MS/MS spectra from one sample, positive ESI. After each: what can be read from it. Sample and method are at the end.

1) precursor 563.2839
242.114/100 [C10H16N3O4+]
341.183/70 [C15H25N4O5+]
361.188/69 [C18H25N4O4+]
389.183/61 [C19H25N4O5+ loss of C7H14N2O3]
460.257/57 [C23H34N5O5+ loss of C3H5NO3]
313.188/46 [C14H25N4O4+]
416.215/46 [C17H30N5O7+ loss of C9H9NO]
318.146/35 [C16H20N3O4+]
563.284/32 [precursor]
233.129/28 [C13H17N2O2+]
171.077/28 [C7H11N2O3+]
488.252/26 [C24H34N5O6+ loss of C2H5NO2]
261.124/26 [C14H17N2O3+]
120.081/22
175.108/12 [C7H15N2O3+]
461.260/10
362.191/9
390.186/9
Result: Ion C26H39N6O8+, likely [M+H]+ of C26H38N6O8; structure open. Likely class: Carboxylic acids and derivatives. Elutes at 122 s.
Chance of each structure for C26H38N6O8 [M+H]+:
  18% CC(NC(=O)CNC(=O)C1CC(O)CN1C(=O)C(N)Cc1ccccc1)C(=O)NC(C(=O)NCC(=O)O)C(C)C (in silico)
  82% not listed

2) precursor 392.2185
279.135/100 [C14H19N2O4+ loss of C6H11NO]
183.150/28 [C10H19N2O+]
211.145/16 [C11H19N2O2+ loss of C9H11NO3]
120.081/15
329.080/13
311.070/13
280.138/10
166.087/9 [C9H12NO2+]
392.218/8 [precursor]
129.103/6
348.204/5
149.024/5 [C8H5O3+]
182.082/4 [C9H12NO3+]
136.076/4 [C8H10NO+]
110.072/3
260.103/3
116.071/3
209.093/3
Result: Tentatively Ile-Pro-Tyr, CCC(C)C(N)C(=O)N1CCCC1C(=O)NC(Cc1ccc(O)cc1)C(=O)O or a related isomer (C20H29N3O5, [M+H]+). Elutes at 138 s.

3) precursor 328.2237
183.149/100 [C10H19N2O+ loss of C6H11NO3]
215.139/47 [C10H19N2O3+ loss of C6H11NO]
211.144/38 [C11H19N2O2+ loss of C5H11NO2]
229.155/12 [C11H21N2O3+ loss of C5H9NO]
231.171/9 [C11H23N2O3+ loss of C5H7NO]
328.224/9 [precursor]
184.153/6
169.134/4 [C9H17N2O+ loss of C7H13NO3]
Result: Tentatively CCC(C)C(NC(=O)C1CCCN1C(=O)C(N)C(C)C)C(=O)O or a related isomer (C16H29N3O4, [M+H]+). Elutes at 131 s.
Chance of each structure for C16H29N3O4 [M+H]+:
  28% Ile-Pro-Val, CCC(C)C(N)C(=O)N1CCCC1C(=O)NC(C(=O)O)C(C)C
  14% Leu-Pro-Val, CC(C)CC(N)C(=O)N1CCCC1C(=O)NC(C(=O)O)C(C)C
  8% Diprotin B, CC(C)CC(NC(=O)C1CCCN1C(=O)C(N)C(C)C)C(=O)O
  6% CCC(C)C(NC(=O)C1CCCN1C(=O)C(N)C(C)C)C(=O)O
  44% not listed

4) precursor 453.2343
209.129/100 [C11H17N2O2+]
153.139/88 [C9H17N2+]
181.134/83 [C10H17N2O+]
257.114/31 [C11H17N2O5+ loss of C10H16N2O2]
227.140/13 [C11H19N2O3+]
210.133/9
129.102/9
110.072/7 [C5H8N3+]
136.076/6 [C8H10NO+]
182.137/6
120.081/5
154.142/5
245.114/5 [C10H17N2O5+]
223.145/4 [C12H19N2O2+]
167.155/4
193.098/3
Result: Ion C21H33N4O7+, likely [M+H]+ of C21H32N4O7; structure open. Elutes at 110 s.

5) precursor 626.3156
286.140/100
456.210/56 [C19H30N5O8+ loss of C8H14N2O2]
171.077/16 [C7H11N2O3+]
268.130/11 [C12H18N3O4+]
189.087/10 [C7H13N2O4+]
457.213/9
287.144/9
343.162/5 [C14H23N4O6+]
381.178/4
410.240/3
Result: Tentative composition C27H44N7O10+. Elutes at 95 s.

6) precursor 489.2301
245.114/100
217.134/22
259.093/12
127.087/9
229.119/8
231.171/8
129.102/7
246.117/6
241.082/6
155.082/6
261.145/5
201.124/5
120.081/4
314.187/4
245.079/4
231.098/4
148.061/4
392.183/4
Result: By mass alone: 155.082 C7H11N2O2+, 127.087 C6H11N2O+. No confident formula. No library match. Elutes at 129 s.

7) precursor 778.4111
454.231/100
778.411/45 [precursor]
511.252/41
357.178/25
187.108/15 [C8H15N2O3+]
455.234/14
155.082/13 [C7H11N2O2+]
592.310/13
325.151/11
422.241/11
127.087/11 [C6H11N2O+]
394.246/10
512.255/7
268.130/7
493.242/5
250.156/4 [C13H20N3O2+]
564.315/4
535.289/4
Result: Ion C35H56N9O11+, likely [M+H]+ of C35H55N9O11; structure open. Elutes at 127 s.
Chance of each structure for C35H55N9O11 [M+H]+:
  11% CC(C)CC(NC(=O)C1CCCN1C(=O)CN)C(=O)NCC(=O)N1CCCC1C(=O)N1CC(O)CC1C(=O)NCC(=O)N1CCCC1C(=O)NC(C)C(=O)O (in silico)
  89% not listed

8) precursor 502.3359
502.336/100 [precursor]
389.251/46 [C16H33N6O5+ loss of C6H11NO]
129.103/29
110.072/14 [C5H8N3+]
211.145/13 [C11H19N2O2+]
183.150/11 [C10H19N2O+]
175.119/9 [C6H15N4O2+]
212.148/8
136.076/8 [C8H10NO+]
271.177/8 [C12H23N4O3+]
171.077/7 [C7H11N2O3+]
201.124/7 [C9H17N2O3+]
240.134/7 [C11H18N3O3+]
286.176/7 [C13H24N3O4+]
184.153/6
228.135/6 [C10H18N3O3+]
229.155/6 [C11H21N2O3+]
331.207/6
Result: Ion C22H44N7O6+, likely [M+H]+ of C22H43N7O6; structure open. Elutes at 114 s.

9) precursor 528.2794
528.279/100 [precursor]
415.195/49 [C16H27N6O7+ loss of C6H11NO]
187.108/13 [C8H15N2O3+]
357.178/11 [C15H25N4O6+ loss of C7H13N3O2]
271.177/7 [C12H23N4O3+]
416.196/5
380.158/5 [C16H22N5O6+ loss of C6H16N2O2]
241.082/5
229.155/4 [C11H21N2O3+]
397.184/4
358.181/4
129.102/4
288.204/4 [C12H26N5O3+]
115.087/3 [C5H11N2O+]
171.077/3 [C7H11N2O3+]
175.119/2 [C6H15N4O2+]
127.087/2 [C6H11N2O+]
469.229/2 [C21H33N4O8+ loss of CH5N3]
Result: Ion C22H38N7O8+, likely [M+H]+ of C22H37N7O8; structure open. Elutes at 107 s.

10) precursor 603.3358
245.114/100
302.135/60 [C12H20N3O6+]
387.225/35 [C17H31N4O6+]
197.129/34 [C10H17N2O2+]
284.125/29 [C12H18N3O5+]
415.220/26 [C18H31N4O7+ loss of C8H16N2O3]
316.151/25 [C13H22N3O6+]
201.124/25 [C9H17N2O3+]
129.103/25
136.076/23 [C8H10NO+]
169.134/19 [C9H17N2O+]
408.177/18 [C21H28O8+•]
183.150/18 [C10H19N2O+]
229.119/17
360.192/14 [C21H28O5+•]
211.144/13 [C11H19N2O2+]
261.124/11 [C14H17N2O3+]
245.078/11
Result: Ion C26H47N6O10+, likely [M+H]+ of C26H46N6O10; structure open. This scan alone may not settle the call. Elutes at 131 s.

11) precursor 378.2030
279.135/100 [C14H19N2O4+ loss of C5H9NO]
297.054/20
169.134/18 [C9H17N2O+]
197.129/14 [C10H17N2O2+ loss of C9H11NO3]
280.138/9
158.097/8 [C11H12N+]
378.203/7 [precursor]
221.060/6
129.103/4
182.082/3
136.076/3
Result: Tentatively Val-Pro-Tyr, CC(C)C(N)C(=O)N1CCCC1C(=O)NC(Cc1ccc(O)cc1)C(=O)O or a related isomer (C19H27N3O5, [M+H]+). Elutes at 104 s.
Chance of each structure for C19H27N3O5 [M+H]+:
  65% Val-Pro-Tyr, CC(C)C(N)C(=O)N1CCCC1C(=O)NC(Cc1ccc(O)cc1)C(=O)O
  35% not listed

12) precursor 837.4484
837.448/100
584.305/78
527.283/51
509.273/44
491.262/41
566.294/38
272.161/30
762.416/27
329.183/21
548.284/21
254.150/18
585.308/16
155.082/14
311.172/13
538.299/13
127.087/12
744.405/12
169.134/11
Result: Mass differences fit C2H5NO2 to 762.416. By mass alone: 169.134 C9H17N2O+, 155.082 C7H11N2O2+, 127.087 C6H11N2O+. No confident formula. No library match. Elutes at 138 s.

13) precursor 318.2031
159.113/100 [C7H15N2O2+ loss of C7H13NO3]
173.129/31 [C8H17N2O2+ loss of C6H11NO3]
187.108/19 [C8H15N2O3+ loss of C6H13NO2]
201.124/6 [C9H17N2O3+ loss of C5H11NO2]
160.117/4
132.102/4
114.092/3
267.113/3
Result: Ion C14H28N3O5+, likely [M+H]+ of C14H27N3O5; structure open. Likely class: Carboxylic acids and derivatives. Elutes at 118 s.
Chance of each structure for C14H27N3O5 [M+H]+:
  25% Ser-Val-Leu, CC(C)CC(NC(=O)C(NC(=O)C(N)CO)C(C)C)C(=O)O
  12% Ser-Val-Ile, CCC(C)C(NC(=O)C(NC(=O)C(N)CO)C(C)C)C(=O)O
  63% not listed

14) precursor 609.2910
129.102/100
157.098/89 [C7H13N2O2+]
286.140/55 [C12H20N3O5+]
136.076/39 [C8H10NO+]
357.178/35 [C15H25N4O6+]
253.119/24
235.108/19 [C12H15N2O3+]
201.087/18 [C8H13N2O4+]
207.113/17 [C11H15N2O2+]
475.219/16 [C23H31N4O7+ loss of C4H10N2O3]
404.183/12
247.145/10 [C14H19N2O2+]
110.072/10 [C5H8N3+]
492.247/8
275.140/8 [C15H19N2O3+]
329.183/8 [C14H25N4O5+]
171.077/8 [C7H11N2O3+]
102.055/8 [C4H8NO2+]
Result: Tentative composition C27H41N6O10+. Another ion of the same compound would help confirm this. Elutes at 118 s.

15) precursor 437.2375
393.212/100 [C17H30N4NaO5+ loss of C2H4O]
437.238/81 [precursor]
294.143/34 [C12H21N3NaO4+ loss of C7H13NO2]
129.102/16
120.081/16
394.215/14
338.169/10 [C14H25N3NaO5+ loss of C5H9NO]
110.072/10 [C5H8N3+]
226.119/8 [C10H16N3O3+]
157.098/7 [C7H13N2O2+]
185.092/6 [C8H13N2O3+]
136.076/6 [C8H10NO+]
276.133/4 [C12H19N3NaO3+ loss of C7H15NO3]
116.071/4 [C5H10NO2+]
175.119/4
102.055/4
156.077/4
253.118/4
Result: Ion C19H34N4NaO6+, likely [M+Na]+ of C19H34N4O6; structure open. Elutes at 108 s.

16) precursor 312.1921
169.134/100 [C9H17N2O+ loss of C6H9NO3]
197.129/55 [C10H17N2O2+ loss of C5H9NO2]
116.071/22 [C5H10NO2+ loss of C10H16N2O2]
170.137/4
Result: Tentatively Pro-Val-Pro, CC(C)C(NC(=O)C1CCCN1)C(=O)N1CCCC1C(=O)O or a related isomer (C15H25N3O4, [M+H]+). Elutes at 109 s.
Chance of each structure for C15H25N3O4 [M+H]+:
  30% Pro-Val-Pro, CC(C)C(NC(=O)C1CCCN1)C(=O)N1CCCC1C(=O)O
  11% Val-pro-pro, CC(C)C(N)C(=O)N1CCCC1C(=O)N1CCCC1C(=O)O
  59% not listed

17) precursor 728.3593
728.359/100 [precursor]
566.295/60
657.322/56 [C27H45N8O11+ loss of C3H5NO]
538.299/41
544.274/41
487.252/38
382.210/37
227.114/34 [C9H15N4O3+]
354.214/32
495.258/24
295.094/23 [C14H11N6O2+]
453.210/20
467.262/18
297.193/18 [C14H25N4O3+]
325.188/17
548.285/15
341.100/14
396.189/13
Result: Tentative composition C30H50N9O12+. Another ion of the same compound would help confirm this. Elutes at 96 s.

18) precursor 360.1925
263.139/100 [C14H19N2O3+ loss of C5H7NO]
360.192/44 [precursor]
217.134/18 [C13H17N2O+ loss of C6H9NO3]
264.143/8
126.055/8 [C6H8NO2+]
245.129/7 [C14H17N2O2+ loss of C5H9NO2]
195.113/6 [C10H15N2O2+ loss of C9H11NO2]
213.124/5 [C10H17N2O3+ loss of C9H9NO]
215.139/5 [C10H19N2O3+ loss of C9H7NO]
120.081/4
201.124/4
116.071/3
Result: Tentatively Pro-Pro-Phe, O=C(O)C(Cc1ccccc1)NC(=O)C1CCCN1C(=O)C1CCCN1 or a related isomer (C19H25N3O4, [M+H]+). Likely class: Polypeptides. Elutes at 135 s.
Chance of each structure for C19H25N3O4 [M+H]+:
  55% Pro-Pro-Phe, O=C(O)C(Cc1ccccc1)NC(=O)C1CCCN1C(=O)C1CCCN1
  7% Pro-Phe-Pro, O=C(NC(Cc1ccccc1)C(=O)N1CCCC1C(=O)O)C1CCCN1
  3% Phe-Pro-Pro, NC(Cc1ccccc1)C(=O)N1CCCC1C(=O)N1CCCC1C(=O)O
  35% not listed

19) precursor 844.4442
602.316/100
844.443/64 [precursor]
376.220/31
227.103/27 [C10H15N2O4+]
328.151/24
603.318/20
456.210/20
310.140/15 [C14H20N3O5+]
584.305/14
438.199/10
230.114/9 [C9H16N3O4+]
258.145/9
129.102/9
275.172/8
826.434/7 [C36H60N9O13+ loss of H2O]
345.178/6
715.400/6 [C31H55N8O11+ loss of C5H7NO3]
199.108/6 [C9H15N2O3+]
Result: Tentative composition C36H62N9O14+. Elutes at 113 s.

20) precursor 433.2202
433.220/100 [precursor]
286.152/69 [C11H20N5O4+ loss of C9H9NO]
268.141/14 [C11H18N5O3+ loss of C9H11NO2]
405.225/8 [C19H29N6O4+ loss of CO]
166.087/7 [C9H12NO2+]
120.081/6
251.114/6 [C11H15N4O3+ loss of C9H14N2O2]
209.093/6 [C10H13N2O3+]
129.102/5
287.155/4
240.146/4 [C10H18N5O2+ loss of C10H11NO3]
112.087/3 [C5H10N3+]
110.071/2
Result: Ion C20H29N6O5+, likely [M+H]+ of C20H28N6O5; structure open. Elutes at 117 s.

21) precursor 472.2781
359.193/100 [C15H27N4O6+ loss of C6H11NO]
270.146/91 [C12H20N3O4+]
298.177/70 [C14H24N3O4+ loss of C7H14N2O3]
280.166/70 [C14H22N3O3+ loss of C7H16N2O4]
472.278/64 [precursor]
185.092/60 [C8H13N2O3+]
355.235/59 [C17H31N4O4+ loss of C4H7NO3]
129.103/50
167.082/48 [C8H11N2O2+]
171.077/38 [C7H11N2O3+]
227.140/34 [C11H19N2O3+]
245.114/34 [C10H17N2O5+]
369.251/32 [C18H33N4O4+ loss of C3H5NO3]
383.230/31 [C18H31N4O5+ loss of C3H7NO2]
284.161/28 [C13H22N3O4+ loss of C8H16N2O3]
242.150/23 [C11H20N3O3+]
199.144/21 [C10H19N2O2+]
229.155/20 [C11H21N2O3+]
Result: Ion C21H38N5O7+, likely [M+H]+ of C21H37N5O7; structure open. Elutes at 111 s.

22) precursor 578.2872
229.155/100 [C11H21N2O3+]
376.191/41 [C16H30N3O5S+]
375.152/38 [C14H23N4O8+]
129.102/35
120.048/31 [C4H10NOS+]
171.077/30 [C7H11N2O3+]
332.128/25 [C13H22N3O5S+]
358.180/24 [C16H28N3O4S+]
350.139/22 [C13H24N3O6S+]
242.114/19 [C10H16N3O4+]
155.082/17 [C7H11N2O2+]
318.146/17
514.287/16 [C23H40N5O8+ loss of CH4OS]
245.096/16
268.129/15 [C12H18N3O4+]
312.192/15 [C15H26N3O4+]
120.081/13
267.134/11 [C13H19N2O4+]
Result: Ion C24H44N5O9S+, likely [M+H]+ of C24H43N5O9S; structure open. This scan alone may not settle the call. Elutes at 106 s.

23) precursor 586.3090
227.103/100 [C10H15N2O4+]
344.182/70 [C15H26N3O6+]
199.108/27 [C9H15N2O3+]
129.103/26
211.145/24 [C11H19N2O2+]
340.188/24 [C16H26N3O5+]
358.198/22 [C16H28N3O6+]
326.172/22 [C15H24N3O5+]
183.150/21 [C10H19N2O+]
197.129/18 [C10H17N2O2+]
229.119/17 [C10H17N2O4+]
487.241/16 [C21H35N4O9+ loss of C5H9NO]
473.227/16
586.310/15 [precursor]
376.188/15
215.140/13 [C10H19N2O3+]
243.135/12 [C11H19N2O4+]
245.114/11 [C10H17N2O5+]
Result: Ion C26H44N5O10+, likely [M+H]+ of C26H43N5O10; structure open. Elutes at 140 s.

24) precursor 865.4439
553.299/100
865.443/79 [precursor]
610.321/29
456.246/21
554.302/19
392.194/16
580.274/14
790.411/12 [C36H56N9O11+ loss of C2H5NO2]
562.263/11
286.177/9
535.288/9
155.082/8 [C7H11N2O2+]
268.130/7
410.204/6
127.087/6 [C6H11N2O+]
772.400/6 [C36H54N9O10+ loss of C2H7NO3]
238.119/6 [C11H16N3O3+]
611.323/6
Result: Tentative composition C38H61N10O13+. Elutes at 129 s.

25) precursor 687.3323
517.226/100 [C20H33N6O10+ loss of C8H14N2O2]
242.114/46 [C10H16N3O4+]
313.151/43
171.077/22 [C7H11N2O3+]
455.261/19
285.156/17
370.173/16 [C15H24N5O6+]
384.225/15 [C17H30N5O5+]
518.229/15
373.209/15
129.102/11
188.103/10 [C7H14N3O3+]
483.257/10
112.051/9 [C4H6N3O+]
299.136/9
412.219/9
284.161/8
342.178/7 [C14H24N5O5+]
Result: Ion C28H47N8O12+, likely [M+H]+ of C28H46N8O12; structure open. Elutes at 94 s.

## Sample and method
Sample origin: Pseudomonas sp. GM102
Acquired on: Q Exactive
Sample metadata: material: culture supernatant; strain: Pseudomonas sp. GM102; extract: methanol-water (1:1); method: C18 reverse phase, positive mode, Q Exactive; medium: R2A
Project: Populus trees 153 microbial isolates
